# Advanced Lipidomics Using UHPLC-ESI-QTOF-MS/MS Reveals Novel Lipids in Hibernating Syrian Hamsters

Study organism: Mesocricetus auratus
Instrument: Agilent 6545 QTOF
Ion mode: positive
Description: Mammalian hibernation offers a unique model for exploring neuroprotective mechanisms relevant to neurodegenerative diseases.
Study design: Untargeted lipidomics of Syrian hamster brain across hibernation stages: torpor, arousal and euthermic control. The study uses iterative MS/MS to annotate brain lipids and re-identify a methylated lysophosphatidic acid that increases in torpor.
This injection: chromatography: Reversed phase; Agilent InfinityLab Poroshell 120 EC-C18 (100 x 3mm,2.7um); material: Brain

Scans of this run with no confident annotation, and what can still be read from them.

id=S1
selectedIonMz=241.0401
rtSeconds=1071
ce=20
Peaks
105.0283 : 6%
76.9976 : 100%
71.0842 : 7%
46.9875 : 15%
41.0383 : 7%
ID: Ranked ion formulas (unconfirmed): C8H9N4O3S+ (52% of fragment height). Low-mass fragments fit 41.0383 C3H5+. The spectrum may be mixed.

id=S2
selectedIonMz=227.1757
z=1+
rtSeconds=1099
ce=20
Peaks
227.1745 : 14% = C12H23N2O2+ precursor
209.1659 : 4%
199.1782 : 11%
139.0890 : 13%
128.9577 : 5%
114.0925 : 11%
101.1140 : 8%
100.1123 : 100% = C6H14N+ (C6H9NO2 lost)
96.0817 : 12%
91.0551 : 6% = C7H7+ (C5H16N2O2 lost)
69.0704 : 6% = C5H9+ (C7H14N2O2 lost)
62.9797 : 19%
55.0549 : 11% = C4H7+ (C8H16N2O2 lost)
ID: Ion formula C12H23N2O2+; adduct and structure open. This scan alone may not settle the call.
Structure candidates for C12H22N2O2 [M+H]+, most likely first: 1,8-diazacyclotetradecane-2,7-dione, O=C1CCCCC(=O)NCCCCCCN1 0.37; something else 0.63

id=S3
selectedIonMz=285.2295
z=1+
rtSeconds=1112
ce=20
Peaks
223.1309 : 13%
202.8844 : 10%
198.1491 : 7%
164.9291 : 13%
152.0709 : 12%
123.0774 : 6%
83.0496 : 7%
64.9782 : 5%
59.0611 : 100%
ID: Low-mass fragments fit 83.0496 C5H7O+.

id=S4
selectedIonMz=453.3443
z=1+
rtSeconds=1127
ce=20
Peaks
453.3436 : 100% = C24H45N4O4+ precursor
436.3314 : 3%
435.3320 : 44% = C24H43N4O3+ (H2O lost)
335.2416 : 4%
326.2820 : 5%
322.2475 : 19% = C18H32N3O2+ (C6H13NO2 lost)
228.8981 : 7%
210.1474 : 4%
209.1621 : 9%
128.9537 : 3%
114.0926 : 11%
105.0701 : 7% = C8H9+
89.0594 : 5%
83.0870 : 7%
59.0616 : 10%
55.0528 : 2%
ID: Ion formula probably C24H45N4O4+. This scan alone may not settle the call.
Structure candidates for C24H44N4O4 [M+H]+, most likely first: O=C1CCCCCNC(=O)CCCCCNC(=O)CCCCCNC(=O)CCCCCN1 0.28; O=C1CCCCC(=O)NCCCCCCNC(=O)CCCCC(=O)NCCCCCCN1 0.11; something else 0.61

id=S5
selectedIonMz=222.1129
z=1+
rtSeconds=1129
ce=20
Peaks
222.1111 : 32% = C12H16NO3+ precursor
178.1228 : 31% = C11H16NO+ (CO2 lost)
163.0393 : 18% = C9H7O3+ (C3H9N lost)
135.0435 : 70% = C8H7O2+ (C4H9NO lost)
119.0480 : 100%
118.0406 : 32% = C8H6O+•
107.0497 : 14% = C7H7O+ (C5H9NO2 lost)
91.0549 : 86% = C7H7+ (C5H9NO3 lost)
89.0364 : 8%
79.0535 : 9% = C6H7+ (C6H9NO3 lost)
60.0799 : 12% = C3H10N+ (C9H6O3 lost)
59.0727 : 14%
58.0652 : 92% = C3H8N+ (C9H8O3 lost)
42.0352 : 10%
ID: Ion formula C12H16NO3+; adduct and structure open.

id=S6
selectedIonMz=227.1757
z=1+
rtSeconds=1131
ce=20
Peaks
209.1612 : 11%
114.0922 : 19% = C6H12NO+ (C6H11NO lost)
113.1057 : 10%
100.1126 : 100% = C6H14N+ (C6H9NO2 lost)
96.0816 : 5% = C6H10N+ (C6H13NO2 lost)
95.0859 : 6% = C7H11+ (C5H12N2O2 lost)
83.0875 : 12%
79.0535 : 8% = C6H7+ (C6H16N2O2 lost)
58.0747 : 6%
55.0554 : 13%
43.0545 : 7% = C3H7+ (C9H16N2O2 lost)
ID: Ion formula probably C12H23N2O2+. This spectrum alone may not be enough to confirm it.
Structure candidates for C12H22N2O2 [M+H]+, most likely first: 1,8-diazacyclotetradecane-2,7-dione, O=C1CCCCC(=O)NCCCCCCN1 0.30; something else 0.70

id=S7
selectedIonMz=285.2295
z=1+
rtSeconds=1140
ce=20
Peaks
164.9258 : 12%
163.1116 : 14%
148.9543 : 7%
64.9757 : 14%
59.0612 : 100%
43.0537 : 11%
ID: Low-mass fragments fit 43.0537 C3H7+.
